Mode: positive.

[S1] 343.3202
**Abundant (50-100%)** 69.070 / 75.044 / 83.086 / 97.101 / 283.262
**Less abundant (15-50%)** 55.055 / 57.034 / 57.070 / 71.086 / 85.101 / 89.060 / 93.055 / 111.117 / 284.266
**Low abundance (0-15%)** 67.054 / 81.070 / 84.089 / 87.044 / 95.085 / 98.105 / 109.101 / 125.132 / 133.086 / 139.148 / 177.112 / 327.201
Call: Likely the lipid MG O-18:1 (C21H42O3, [M+H]+). Confidence 0.74. It comes off at 8.1 min.
Fragment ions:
  55.055 = C4H7+
  57.034 = C3H5O+
  57.070 = C4H9+
  67.054 = C5H7+
  69.070 = C5H9+
  71.086 = C5H11+
  75.044 = C3H7O2+
  81.070 = C6H9+
  83.086 = C6H11+
  85.101 = C6H13+
  93.055 = C3H9O3+
  95.085 = C7H11+
  97.101 = C7H13+
  111.117 = C8H15+
  125.132 = C9H17+
  283.262 = C18H35O2+ (C3H8O lost)

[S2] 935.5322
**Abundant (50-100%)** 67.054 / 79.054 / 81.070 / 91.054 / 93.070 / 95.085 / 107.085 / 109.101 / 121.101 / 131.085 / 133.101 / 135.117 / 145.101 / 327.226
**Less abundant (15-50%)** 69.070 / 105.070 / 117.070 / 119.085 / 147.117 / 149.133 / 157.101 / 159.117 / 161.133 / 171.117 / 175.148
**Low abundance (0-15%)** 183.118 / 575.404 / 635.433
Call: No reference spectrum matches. Formula: undetermined. By mass alone: 171.117 C13H15+, 161.133 C12H17+, 159.117 C12H15+, 157.101 C12H13+, 149.133 C11H17+, 147.117 C11H15+, 145.101 C11H13+, 135.117 C10H15+, 131.085 C10H11+, 121.101 C9H13+, 119.085 C9H11+, 117.070 C9H9+, 109.101 C8H13+, 107.085 C8H11+, 105.070 C8H9+, 95.085 C7H11+, 93.070 C7H9+, 91.054 C7H7+, 81.070 C6H9+, 79.054 C6H7+, 69.070 C5H9+, 67.054 C5H7+. It comes off at 8.1 min.

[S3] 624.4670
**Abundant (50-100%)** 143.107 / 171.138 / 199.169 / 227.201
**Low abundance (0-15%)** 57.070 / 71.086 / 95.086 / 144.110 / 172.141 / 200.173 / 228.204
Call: Tentatively CCCCCCCCCCCC(=O)OCCOCCOCCOCCOCCOCCOCCOC(=O)CCCCC or a related isomer (C32H62O10, [M+NH4]+). Confidence 0.64. It comes off at 8.1 min.
Fragment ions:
  57.070 = C4H9+
  71.086 = C5H11+
  143.107 = C8H15O2+
  171.138 = C10H19O2+
  199.169 = C12H23O2+
  227.201 = C14H27O2+
Candidates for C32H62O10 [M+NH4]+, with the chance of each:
  CCCCCCCCCCCC(=O)OCCOCCOCCOCCOCCOCCOCCOC(=O)CCCCC (64%)
  not listed (36%)

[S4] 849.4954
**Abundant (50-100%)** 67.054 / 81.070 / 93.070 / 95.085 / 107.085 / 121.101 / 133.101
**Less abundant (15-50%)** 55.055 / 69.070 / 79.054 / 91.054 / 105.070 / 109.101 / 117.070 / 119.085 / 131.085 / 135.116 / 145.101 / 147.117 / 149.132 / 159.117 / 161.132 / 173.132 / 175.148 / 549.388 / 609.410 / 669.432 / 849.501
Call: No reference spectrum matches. Formula: undetermined. Losses from the precursor: C6H12O6 to 669.432. By mass alone: 173.132 C13H17+, 161.132 C12H17+, 159.117 C12H15+, 149.132 C11H17+, 147.117 C11H15+, 145.101 C11H13+, 135.116 C10H15+, 131.085 C10H11+, 121.101 C9H13+, 119.085 C9H11+, 117.070 C9H9+, 109.101 C8H13+, 107.085 C8H11+, 105.070 C8H9+, 95.085 C7H11+, 93.070 C7H9+, 91.054 C7H7+, 81.070 C6H9+, 79.054 C6H7+, 69.070 C5H9+, 67.054 C5H7+, 55.055 C4H7+. It comes off at 8.1 min.

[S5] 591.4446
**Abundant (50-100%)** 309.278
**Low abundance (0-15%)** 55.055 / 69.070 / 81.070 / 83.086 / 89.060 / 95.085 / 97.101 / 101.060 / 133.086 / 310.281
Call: Best ion formula, uncertain: C32H63O9+. Confidence 0.75. It comes off at 8.1 min.
Fragment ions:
  69.070 = C5H9+
  309.278 = C20H37O2+

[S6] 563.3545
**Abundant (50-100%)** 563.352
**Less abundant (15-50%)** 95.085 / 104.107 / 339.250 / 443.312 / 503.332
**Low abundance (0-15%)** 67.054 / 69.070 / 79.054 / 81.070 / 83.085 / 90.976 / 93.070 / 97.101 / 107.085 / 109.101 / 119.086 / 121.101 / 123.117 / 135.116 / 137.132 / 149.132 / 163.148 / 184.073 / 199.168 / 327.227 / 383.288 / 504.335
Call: Best ion formula, uncertain: C30H52NaO8+. Confidence 0.57. It comes off at 8.1 min.
Fragment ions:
  67.054 = C5H7+
  69.070 = C5H9+
  79.054 = C6H7+
  81.070 = C6H9+
  83.085 = C6H11+
  93.070 = C7H9+
  95.085 = C7H11+
  97.101 = C7H13+
  107.085 = C8H11+
  109.101 = C8H13+
  119.086 = C9H11+
  121.101 = C9H13+
  123.117 = C9H15+
  135.116 = C10H15+
  137.132 = C10H17+
  149.132 = C11H17+
  163.148 = C12H19+
  184.073 = C9H12O4+•
  199.168 = C12H23O2+
  327.227 = C20H32NaO2+
  339.250 = C18H36NaO4+
  443.312 = C26H44NaO4+
  503.332 = C28H48NaO6+ (C2H4O2 lost)
  563.352 = C30H52NaO8+ (precursor)

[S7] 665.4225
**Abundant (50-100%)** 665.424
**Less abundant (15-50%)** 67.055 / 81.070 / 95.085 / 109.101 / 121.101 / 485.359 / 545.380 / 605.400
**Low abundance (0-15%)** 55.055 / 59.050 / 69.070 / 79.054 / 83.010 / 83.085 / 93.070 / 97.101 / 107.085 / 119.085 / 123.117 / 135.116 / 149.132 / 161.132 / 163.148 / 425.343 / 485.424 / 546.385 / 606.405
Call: Best ion formula, uncertain: C35H62NaO10+. Confidence 0.77. It comes off at 8.1 min.
Fragment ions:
  55.055 = C4H7+
  59.050 = C3H7O+
  67.055 = C5H7+
  69.070 = C5H9+
  79.054 = C6H7+
  81.070 = C6H9+
  83.010 = C2H4NaO2+
  83.085 = C6H11+
  93.070 = C7H9+
  95.085 = C7H11+
  97.101 = C7H13+
  107.085 = C8H11+
  109.101 = C8H13+
  119.085 = C9H11+
  121.101 = C9H13+
  123.117 = C9H15+
  135.116 = C10H15+
  149.132 = C11H17+
  161.132 = C12H17+
  163.148 = C12H19+
  485.359 = C29H50NaO4+
  605.400 = C33H58NaO8+ (C2H4O2 lost)
  665.424 = C35H62NaO10+ (precursor)

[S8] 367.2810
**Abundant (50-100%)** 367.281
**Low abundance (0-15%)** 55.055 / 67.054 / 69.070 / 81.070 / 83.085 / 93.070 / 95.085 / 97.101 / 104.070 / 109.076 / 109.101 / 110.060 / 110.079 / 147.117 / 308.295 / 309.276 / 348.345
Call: Best ion formula, uncertain: C22H39O4+. This scan alone may not settle the call. Confidence 0.76. It comes off at 8.1 min.
Fragment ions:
  55.055 = C4H7+
  67.054 = C5H7+
  69.070 = C5H9+
  81.070 = C6H9+
  83.085 = C6H11+
  93.070 = C7H9+
  95.085 = C7H11+
  97.101 = C7H13+
  109.101 = C8H13+
  147.117 = C11H15+
  367.281 = C22H39O4+ (precursor)

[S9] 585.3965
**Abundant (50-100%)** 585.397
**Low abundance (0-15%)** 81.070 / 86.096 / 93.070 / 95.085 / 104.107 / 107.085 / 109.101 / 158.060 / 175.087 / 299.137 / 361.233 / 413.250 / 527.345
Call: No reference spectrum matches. Formula: undetermined. By mass alone: 109.101 C8H13+, 107.085 C8H11+, 104.107 C5H14NO+, 95.085 C7H11+, 86.096 C5H12N+, 81.070 C6H9+. It comes off at 8.1 min.

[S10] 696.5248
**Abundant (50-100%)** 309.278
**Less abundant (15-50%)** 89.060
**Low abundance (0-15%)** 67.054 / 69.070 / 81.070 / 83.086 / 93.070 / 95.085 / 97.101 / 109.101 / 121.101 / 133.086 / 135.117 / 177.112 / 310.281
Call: Tentatively CCCCCCCCC=CCCCCCCCC(=O)OCCOCCOCCOCCOCCOCCOCCOCCOCCO or a related isomer (C36H70O11, [M+NH4]+). Likely class: Fatty Acyls. Confidence 0.65. It comes off at 8.1 min.
Fragment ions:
  69.070 = C5H9+
  81.070 = C6H9+
  89.060 = C4H9O2+
  95.085 = C7H11+
  309.278 = C20H37O2+
Candidates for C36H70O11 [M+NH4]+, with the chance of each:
  CCCCCCCCC=CCCCCCCCC(=O)OCCOCCOCCOCCOCCOCCOCCOCCOCCO (65%)
  not listed (35%)

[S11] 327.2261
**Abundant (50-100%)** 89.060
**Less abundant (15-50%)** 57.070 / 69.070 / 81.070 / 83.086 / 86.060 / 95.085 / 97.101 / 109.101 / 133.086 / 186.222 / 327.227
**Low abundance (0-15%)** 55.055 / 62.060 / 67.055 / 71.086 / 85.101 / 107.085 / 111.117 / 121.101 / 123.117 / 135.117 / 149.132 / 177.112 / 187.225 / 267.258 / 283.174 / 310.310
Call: Best ion formula, uncertain: C17H31N2O4+. Confidence 0.57. It comes off at 8.2 min.
Fragment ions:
  55.055 = C4H7+
  57.070 = C4H9+
  67.055 = C5H7+
  69.070 = C5H9+
  71.086 = C5H11+
  81.070 = C6H9+
  83.086 = C6H11+
  85.101 = C6H13+
  86.060 = C4H8NO+
  95.085 = C7H11+
  97.101 = C7H13+
  107.085 = C8H11+
  109.101 = C8H13+
  111.117 = C8H15+
  121.101 = C9H13+
  123.117 = C9H15+
  135.117 = C10H15+
  149.132 = C11H17+
  186.222 = C12H28N+
  327.227 = C17H31N2O4+ (precursor)

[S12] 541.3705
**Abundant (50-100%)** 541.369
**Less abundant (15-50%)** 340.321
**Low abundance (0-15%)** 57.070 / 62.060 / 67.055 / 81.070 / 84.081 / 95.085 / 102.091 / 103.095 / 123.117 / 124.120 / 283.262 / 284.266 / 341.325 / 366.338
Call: Best ion formula, uncertain: C30H53O8+. This ion alone may not settle the call. It comes off at 8.1 min.

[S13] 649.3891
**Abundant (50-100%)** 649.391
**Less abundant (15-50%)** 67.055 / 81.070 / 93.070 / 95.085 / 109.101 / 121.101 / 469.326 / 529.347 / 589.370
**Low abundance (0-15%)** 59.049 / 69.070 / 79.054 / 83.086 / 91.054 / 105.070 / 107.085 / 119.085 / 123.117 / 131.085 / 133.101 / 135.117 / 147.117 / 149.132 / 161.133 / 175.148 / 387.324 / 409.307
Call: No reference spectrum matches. Tentative formulas, best first: C34H58NaO10+, score 0.13. Losses from the precursor: C2H4O2 to 589.370, C6H12O6 to 469.326. By mass alone: 161.133 C12H17+, 149.132 C11H17+, 147.117 C11H15+, 135.117 C10H15+, 131.085 C10H11+, 123.117 C9H15+, 121.101 C9H13+, 119.085 C9H11+, 109.101 C8H13+, 107.085 C8H11+, 105.070 C8H9+, 95.085 C7H11+, 93.070 C7H9+, 91.054 C7H7+, 83.086 C6H11+, 81.070 C6H9+, 79.054 C6H7+, 69.070 C5H9+, 67.055 C5H7+, 59.049 C3H7O+. It comes off at 8.1 min.

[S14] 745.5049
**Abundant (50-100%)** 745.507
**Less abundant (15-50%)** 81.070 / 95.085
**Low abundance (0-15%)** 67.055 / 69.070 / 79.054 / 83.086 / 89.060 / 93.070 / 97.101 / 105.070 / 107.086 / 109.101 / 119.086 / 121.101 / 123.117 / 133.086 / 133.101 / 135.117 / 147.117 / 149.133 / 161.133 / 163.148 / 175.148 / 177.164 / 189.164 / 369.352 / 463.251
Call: Ion C38H74NaO12+, likely [M+Na]+ of C38H74O12; structure open. This ion alone may not settle the call. Confidence 0.78. It comes off at 8.1 min.
Fragment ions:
  67.055 = C5H7+
  69.070 = C5H9+
  79.054 = C6H7+
  81.070 = C6H9+
  83.086 = C6H11+
  89.060 = C4H9O2+
  93.070 = C7H9+
  95.085 = C7H11+
  97.101 = C7H13+
  105.070 = C8H9+
  107.086 = C8H11+
  109.101 = C8H13+
  119.086 = C9H11+
  121.101 = C9H13+
  123.117 = C9H15+
  135.117 = C10H15+
  147.117 = C11H15+
  149.133 = C11H17+
  161.133 = C12H17+
  163.148 = C12H19+
  175.148 = C13H19+
  177.164 = C13H21+
  189.164 = C14H21+
  369.352 = C27H45+
  745.507 = C38H74NaO12+ (precursor)

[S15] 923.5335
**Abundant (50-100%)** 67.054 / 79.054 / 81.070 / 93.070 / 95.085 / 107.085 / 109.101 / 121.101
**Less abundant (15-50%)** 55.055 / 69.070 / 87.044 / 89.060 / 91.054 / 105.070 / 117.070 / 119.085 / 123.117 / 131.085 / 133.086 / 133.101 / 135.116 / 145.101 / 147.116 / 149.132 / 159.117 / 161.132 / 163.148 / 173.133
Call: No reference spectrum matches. Formula: undetermined. By mass alone: 173.133 C13H17+, 163.148 C12H19+, 161.132 C12H17+, 159.117 C12H15+, 149.132 C11H17+, 147.116 C11H15+, 145.101 C11H13+, 135.116 C10H15+, 131.085 C10H11+, 123.117 C9H15+, 121.101 C9H13+, 119.085 C9H11+, 117.070 C9H9+, 109.101 C8H13+, 107.085 C8H11+, 105.070 C8H9+, 95.085 C7H11+, 93.070 C7H9+, 91.054 C7H7+, 89.060 C4H9O2+, 87.044 C4H7O2+, 81.070 C6H9+, 79.054 C6H7+, 69.070 C5H9+, 67.054 C5H7+, 55.055 C4H7+. It comes off at 8.1 min.

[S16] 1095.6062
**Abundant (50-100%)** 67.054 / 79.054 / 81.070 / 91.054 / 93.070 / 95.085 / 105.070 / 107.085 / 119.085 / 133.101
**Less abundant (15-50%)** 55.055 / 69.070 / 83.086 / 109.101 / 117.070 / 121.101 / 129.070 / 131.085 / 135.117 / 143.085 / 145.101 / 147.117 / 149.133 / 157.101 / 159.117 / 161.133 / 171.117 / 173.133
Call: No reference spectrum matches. Formula: undetermined. By mass alone: 173.133 C13H17+, 171.117 C13H15+, 161.133 C12H17+, 159.117 C12H15+, 157.101 C12H13+, 149.133 C11H17+, 147.117 C11H15+, 145.101 C11H13+, 143.085 C11H11+, 135.117 C10H15+, 131.085 C10H11+, 129.070 C10H9+, 121.101 C9H13+, 119.085 C9H11+, 117.070 C9H9+, 109.101 C8H13+, 107.085 C8H11+, 105.070 C8H9+, 95.085 C7H11+, 93.070 C7H9+, 91.054 C7H7+, 83.086 C6H11+, 81.070 C6H9+, 79.054 C6H7+, 69.070 C5H9+, 67.054 C5H7+, 55.055 C4H7+. It comes off at 8.1 min.

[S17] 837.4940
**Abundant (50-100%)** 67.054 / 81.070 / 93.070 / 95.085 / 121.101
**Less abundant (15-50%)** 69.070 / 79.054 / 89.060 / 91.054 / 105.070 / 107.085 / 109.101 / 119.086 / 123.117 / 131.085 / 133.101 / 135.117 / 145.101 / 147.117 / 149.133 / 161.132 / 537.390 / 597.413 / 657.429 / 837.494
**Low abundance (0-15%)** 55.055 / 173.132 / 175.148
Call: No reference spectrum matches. Formula: undetermined. Losses from the precursor: C6H12O6 to 657.429. By mass alone: 173.132 C13H17+, 161.132 C12H17+, 149.133 C11H17+, 147.117 C11H15+, 145.101 C11H13+, 135.117 C10H15+, 131.085 C10H11+, 123.117 C9H15+, 121.101 C9H13+, 119.086 C9H11+, 109.101 C8H13+, 107.085 C8H11+, 105.070 C8H9+, 95.085 C7H11+, 93.070 C7H9+, 91.054 C7H7+, 89.060 C4H9O2+, 81.070 C6H9+, 79.054 C6H7+, 69.070 C5H9+, 67.054 C5H7+, 55.055 C4H7+. It comes off at 8.1 min.

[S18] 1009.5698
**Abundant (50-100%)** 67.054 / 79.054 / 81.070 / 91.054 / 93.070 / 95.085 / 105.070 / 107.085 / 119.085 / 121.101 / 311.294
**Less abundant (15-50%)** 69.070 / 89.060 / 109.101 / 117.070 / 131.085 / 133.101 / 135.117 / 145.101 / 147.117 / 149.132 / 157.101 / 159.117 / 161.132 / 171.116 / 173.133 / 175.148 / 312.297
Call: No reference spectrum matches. Formula: undetermined. By mass alone: 173.133 C13H17+, 171.116 C13H15+, 161.132 C12H17+, 159.117 C12H15+, 157.101 C12H13+, 149.132 C11H17+, 147.117 C11H15+, 145.101 C11H13+, 135.117 C10H15+, 131.085 C10H11+, 121.101 C9H13+, 119.085 C9H11+, 117.070 C9H9+, 109.101 C8H13+, 107.085 C8H11+, 105.070 C8H9+, 95.085 C7H11+, 93.070 C7H9+, 91.054 C7H7+, 89.060 C4H9O2+, 81.070 C6H9+, 79.054 C6H7+, 69.070 C5H9+, 67.054 C5H7+. It comes off at 8.1 min.

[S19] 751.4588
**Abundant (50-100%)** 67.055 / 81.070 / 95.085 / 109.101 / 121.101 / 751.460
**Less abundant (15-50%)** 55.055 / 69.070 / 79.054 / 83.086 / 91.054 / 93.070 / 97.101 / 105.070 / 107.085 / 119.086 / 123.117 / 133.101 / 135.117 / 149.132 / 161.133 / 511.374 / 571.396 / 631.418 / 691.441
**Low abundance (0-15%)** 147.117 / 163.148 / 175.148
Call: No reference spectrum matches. Tentative formulas, best first: C41H67O12+, score 0.40. Losses from the precursor: C2H4O2 to 691.441, C6H12O6 to 571.396. By mass alone: 163.148 C12H19+, 161.133 C12H17+, 149.132 C11H17+, 147.117 C11H15+, 135.117 C10H15+, 123.117 C9H15+, 121.101 C9H13+, 119.086 C9H11+, 109.101 C8H13+, 107.085 C8H11+, 105.070 C8H9+, 97.101 C7H13+, 95.085 C7H11+, 93.070 C7H9+, 91.054 C7H7+, 83.086 C6H11+, 81.070 C6H9+, 79.054 C6H7+, 69.070 C5H9+, 67.055 C5H7+, 55.055 C4H7+. It comes off at 8.1 min.

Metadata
Organism or sample type: Homo sapiens
Instrument: Q Exactive
Study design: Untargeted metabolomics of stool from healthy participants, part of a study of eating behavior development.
Material: stool
Method: C18 RP-UHPLC, Q Exactive, positive mode
Extract: ethanol-water (9:1)
Clinical group: healthy
Data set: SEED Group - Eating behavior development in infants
